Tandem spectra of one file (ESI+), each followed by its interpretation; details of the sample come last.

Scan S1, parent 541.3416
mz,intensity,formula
117.994,13,
123.127,13,
130.160,12,
165.095,8,
167.009,17,
169.050,12,C8H9O4+
209.035,11,
211.131,25,
225.149,46,
258.062,14,
263.114,11,C11H19O7+
273.134,10,
283.256,33,
284.268,10,
288.189,10,
290.813,9,
319.010,8,
340.319,100,
347.250,10,
357.186,27,C16H30NaO7+ (C11H20O2 lost)
368.972,10,
371.202,43,
372.199,8,
395.276,43,C21H40NaO5+ (C6H10O4 lost)
396.276,14,
409.176,8,
491.227,10,
501.866,12,
What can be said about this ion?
Likely formula C27H50O9 ([M+Na]+, ion C27H50NaO9+). A better scan would help confirm this. Eluted at 5.5 min.
Possible structures for C27H50O9 [M+Na]+ (probability): CCCCCCCCC(CC(=O)OC(CCCCCCC)CC(=O)O)OC1OC(C)C(O)C(O)C1O, p=5%; CCCCCCCCC(CC(=O)O)OC(=O)CC(CCCCCCC)OC1OC(C)C(O)C(O)C1O (in silico), p=5%; not listed, p=90%

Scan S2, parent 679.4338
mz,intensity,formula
73.028,7,C3H5O2+
83.086,6,C6H11+
85.026,6,
93.065,6,
97.097,5,
109.025,6,
109.103,10,
111.042,12,C6H7O2+
113.043,5,
115.063,6,
125.098,6,C8H13O+
129.063,9,
135.118,26,C10H15+
146.025,5,
147.061,10,
149.076,5,
153.056,9,C8H9O3+
153.127,92,C10H17O+
163.149,42,C12H19+
171.064,10,C8H11O4+
171.138,64,C10H19O2+
172.139,13,
181.050,5,C9H9O4+
181.161,100,C12H21O+
182.164,9,
183.061,7,
189.147,5,C10H21O3+
199.171,54,C12H23O2+
201.072,11,C16H9+
203.061,6,
217.181,15,C12H25O3+
239.102,5,
257.104,9,C12H17O6+
275.114,8,C12H19O7+
293.129,22,
347.691,6,
Best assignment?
[M+H]+ of C34H62O13; a weak lead is CCCCCCCCCC(CC(=O)OC(CCCCCCC)CC(=O)O)OC1OC(C)C(O)C(O)C1OC1OC(C)C(O)C(O)C1O or something close to it. Likely class: Fatty Acyls. Eluted at 5.4 min.
Possible structures for C34H62O13 [M+H]+ (probability): CCCCCCCCCC(CC(=O)OC(CCCCCCC)CC(=O)O)OC1OC(C)C(O)C(O)C1OC1OC(C)C(O)C(O)C1O, p=17%; CCCCCCCCCC(CC(=O)O)OC(=O)CC(CCCCCCC)OC1OC(C)C(O)C(O)C1OC1OC(C)C(O)C(O)C1O, p=14%; not listed, p=69%

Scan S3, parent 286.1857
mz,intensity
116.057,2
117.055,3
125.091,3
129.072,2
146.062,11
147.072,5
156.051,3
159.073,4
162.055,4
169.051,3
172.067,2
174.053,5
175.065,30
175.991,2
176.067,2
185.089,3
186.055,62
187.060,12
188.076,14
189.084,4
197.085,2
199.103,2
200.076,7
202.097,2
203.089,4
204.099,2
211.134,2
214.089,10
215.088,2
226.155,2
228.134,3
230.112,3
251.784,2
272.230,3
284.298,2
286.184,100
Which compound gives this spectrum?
Likely calcium adduct ion: CaC17H28N+. Eluted at 7.2 min.

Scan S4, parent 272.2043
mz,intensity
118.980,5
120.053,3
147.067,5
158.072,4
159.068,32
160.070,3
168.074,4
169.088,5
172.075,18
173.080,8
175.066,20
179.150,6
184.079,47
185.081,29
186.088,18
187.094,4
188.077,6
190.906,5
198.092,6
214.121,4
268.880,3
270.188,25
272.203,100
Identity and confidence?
Likely formula C18H25NO ([M+H]+, ion C18H26NO+). Eluted at 7.2 min.

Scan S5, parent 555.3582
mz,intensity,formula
85.037,8,
124.998,9,
149.013,8,
169.049,25,C8H9O4+
170.046,10,
183.104,9,
187.058,35,
211.132,84,
212.133,20,
227.123,11,C10H20NaO4+
229.135,8,
230.149,10,
239.166,23,C14H23O3+
240.168,11,
256.937,10,
263.129,8,C15H19O4+
269.114,9,
273.141,10,
281.091,9,
283.147,10,
286.989,11,
296.306,9,
328.263,11,
357.186,66,C16H30NaO7+ (C12H22O2 lost)
358.192,13,
365.064,11,
377.183,9,C17H29O9+ (C11H23Na lost)
383.201,8,C18H32NaO7+ (C10H20O2 lost)
385.217,17,C18H34NaO7+ (C10H18O2 lost)
407.279,81,C22H40NaO5+ (C6H12O4 lost)
409.293,82,C22H42NaO5+ (C6H10O4 lost)
410.293,28,
414.287,8,
426.164,9,
479.292,10,C25H44NaO7+ (C3H8O2 lost)
553.340,100,
What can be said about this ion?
Likely formula C28H52O9 ([M+Na]+, ion C28H52NaO9+). A better scan would help confirm this. Eluted at 5.6 min.
Possible structures for C28H52O9 [M+Na]+ (probability): CCCCCCCCCC(CC(=O)O)OC(=O)CC(CCCCCCC)OC1OC(C)C(O)C(O)C1O, p=26%; CCCCCCCCCC(CC(=O)OC(CCCCCCC)CC(=O)O)OC1OC(C)C(O)C(O)C1O, p=9%; not listed, p=65%

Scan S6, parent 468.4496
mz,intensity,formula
67.055,6,C5H7+
81.070,5,C6H9+
85.067,4,C5H9O+
102.092,24,C5H12NO+
137.010,5,
173.135,6,
185.084,4,
311.297,39,C20H39O2+ (C9H19NO lost)
312.298,14,
316.090,5,
328.322,9,C20H42NO2+ (C9H16O lost)
329.317,7,
330.321,6,
331.220,6,
342.196,5,
354.341,6,
368.352,100,C23H46NO2+ (C6H12O lost)
369.359,7,
377.022,4,
Best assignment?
[M+H]+ of C29H57NO3; a weak lead is CCCCCCCCCCCCCCCCCC(=O)OCCN1C(C)(C)CC(O)CC1(C)C or something close to it. Eluted at 6.0 min.
Possible structures for C29H57NO3 [M+H]+ (probability): CCCCCCCCCCCCCCCCCC(=O)OCCN1C(C)(C)CC(O)CC1(C)C, p=68%; not listed, p=32%

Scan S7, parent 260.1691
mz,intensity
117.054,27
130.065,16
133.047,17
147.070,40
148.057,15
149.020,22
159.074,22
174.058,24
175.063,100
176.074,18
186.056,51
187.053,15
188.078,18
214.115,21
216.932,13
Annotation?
Likely calcium adduct ion: CaC15H26N+. A better scan would help confirm this. Eluted at 6.2 min.

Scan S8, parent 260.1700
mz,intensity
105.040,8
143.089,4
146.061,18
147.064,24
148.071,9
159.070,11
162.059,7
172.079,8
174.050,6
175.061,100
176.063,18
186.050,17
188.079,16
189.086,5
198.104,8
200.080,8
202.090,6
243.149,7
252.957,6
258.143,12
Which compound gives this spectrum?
Likely calcium adduct ion: CaC15H26N+. A better scan would help confirm this. Eluted at 6.7 min.

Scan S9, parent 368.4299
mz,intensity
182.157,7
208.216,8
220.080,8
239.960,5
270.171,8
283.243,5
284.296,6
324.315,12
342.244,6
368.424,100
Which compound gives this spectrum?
Best ion formula, uncertain: C25H54N+. A better scan would help confirm this. Eluted at 6.9 min.

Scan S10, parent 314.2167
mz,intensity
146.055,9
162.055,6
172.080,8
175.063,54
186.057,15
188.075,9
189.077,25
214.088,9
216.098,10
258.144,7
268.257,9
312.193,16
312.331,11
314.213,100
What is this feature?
Likely metal adduct ion. A better scan would help confirm this. Eluted at 7.3 min.

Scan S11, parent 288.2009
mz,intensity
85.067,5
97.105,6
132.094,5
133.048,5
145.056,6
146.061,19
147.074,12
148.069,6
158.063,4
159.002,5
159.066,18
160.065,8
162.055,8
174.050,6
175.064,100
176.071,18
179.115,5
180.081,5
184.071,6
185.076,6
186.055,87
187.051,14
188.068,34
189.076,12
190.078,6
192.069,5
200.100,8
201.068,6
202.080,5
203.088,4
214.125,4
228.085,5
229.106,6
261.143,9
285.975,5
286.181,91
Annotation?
Likely calcium adduct ion: CaC17H30N+. Eluted at 5.8 min.

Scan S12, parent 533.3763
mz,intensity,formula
69.074,2,
73.034,2,
81.073,3,
83.088,3,
85.032,2,
93.065,2,
95.084,2,
97.066,7,C6H9O+
99.080,2,
107.087,8,C8H11+
108.089,1,
109.103,2,
111.078,2,
111.119,11,C8H15+
112.088,2,
121.110,2,
123.120,3,
125.092,3,
126.098,2,
135.117,27,C10H15+
139.116,4,
143.107,4,
153.128,100,C10H17O+
154.127,7,
161.131,2,
163.149,60,C12H19+
164.147,4,
171.139,37,C10H19O2+
172.143,3,
181.160,80,C12H21O+
182.166,9,
189.153,3,
190.166,2,
199.171,42,C12H23O2+
200.174,10,
217.181,4,
Which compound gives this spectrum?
[M+H]+ of C28H52O9; a weak lead is CCCCCCCCCC(CC(=O)OC(CCCCCCC)CC(=O)O)OC1OC(C)C(O)C(O)C1O or something close to it. Eluted at 5.8 min.
Possible structures for C28H52O9 [M+H]+ (probability): CCCCCCCCCC(CC(=O)OC(CCCCCCC)CC(=O)O)OC1OC(C)C(O)C(O)C1O, p=26%; CCCCCCCCCC(CC(=O)O)OC(=O)CC(CCCCCCC)OC1OC(C)C(O)C(O)C1O, p=18%; not listed, p=56%

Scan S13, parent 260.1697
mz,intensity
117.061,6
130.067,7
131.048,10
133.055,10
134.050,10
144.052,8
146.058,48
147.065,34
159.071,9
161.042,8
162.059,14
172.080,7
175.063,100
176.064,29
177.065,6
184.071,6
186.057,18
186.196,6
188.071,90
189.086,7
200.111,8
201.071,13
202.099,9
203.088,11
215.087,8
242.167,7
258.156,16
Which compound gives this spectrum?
Likely calcium adduct ion: CaC15H26N+. A better scan would help confirm this. Eluted at 7.2 min.

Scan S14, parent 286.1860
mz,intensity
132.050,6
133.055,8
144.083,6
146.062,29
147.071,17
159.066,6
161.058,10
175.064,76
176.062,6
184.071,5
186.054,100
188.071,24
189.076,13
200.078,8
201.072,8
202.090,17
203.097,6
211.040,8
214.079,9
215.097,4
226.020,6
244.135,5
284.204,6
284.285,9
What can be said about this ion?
Likely calcium adduct ion: CaC15H29NNa+. Eluted at 6.6 min.

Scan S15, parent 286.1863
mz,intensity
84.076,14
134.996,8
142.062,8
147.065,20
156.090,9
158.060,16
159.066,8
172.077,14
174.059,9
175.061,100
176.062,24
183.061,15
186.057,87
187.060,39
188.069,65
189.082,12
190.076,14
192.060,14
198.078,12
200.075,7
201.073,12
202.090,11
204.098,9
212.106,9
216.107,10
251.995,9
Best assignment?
Likely calcium adduct ion: CaC17H28N+. Eluted at 6.2 min.

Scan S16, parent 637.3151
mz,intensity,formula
97.105,4,
147.117,12,C11H15+
148.112,5,
151.019,3,
161.123,4,
162.136,4,
163.014,3,
176.015,5,
177.023,4,
189.156,6,
227.050,3,
231.079,4,
239.064,4,
243.077,5,C11H16O4P+
295.119,4,
314.122,3,
323.144,4,
333.997,6,
337.022,48,
338.028,8,
339.032,3,
355.035,7,
357.757,5,
393.085,51,C15H23O8P2+
394.089,8,
413.048,4,
470.126,5,
505.112,3,
525.180,30,C25H35O8P2+ (C8H16 lost)
526.169,7,
527.195,9,C25H37O8P2+ (C8H14 lost)
543.179,3,
581.243,100,C29H43O8P2+ (C4H8 lost)
582.242,19,
583.245,10,
637.307,16,precursor
What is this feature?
Best ion formula, uncertain: C33H51O8P2+. Eluted at 6.3 min.
Possible structures for C33H50O8P2 [M+H]+ (probability): CC(C)(C)c1ccc(OP2(=O)OCC3(CO2)COP(=O)(Oc2ccc(C(C)(C)C)cc2C(C)(C)C)OC3)c(C(C)(C)C)c1, p=47%; not listed, p=53%

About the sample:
Species: Pseudomonas aeruginosa
Instrument: microTOF LC
Study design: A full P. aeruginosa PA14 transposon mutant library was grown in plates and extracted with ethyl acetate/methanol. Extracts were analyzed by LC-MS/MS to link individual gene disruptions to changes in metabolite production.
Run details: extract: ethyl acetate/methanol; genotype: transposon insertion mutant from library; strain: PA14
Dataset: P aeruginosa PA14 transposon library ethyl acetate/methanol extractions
Tags: proteomics
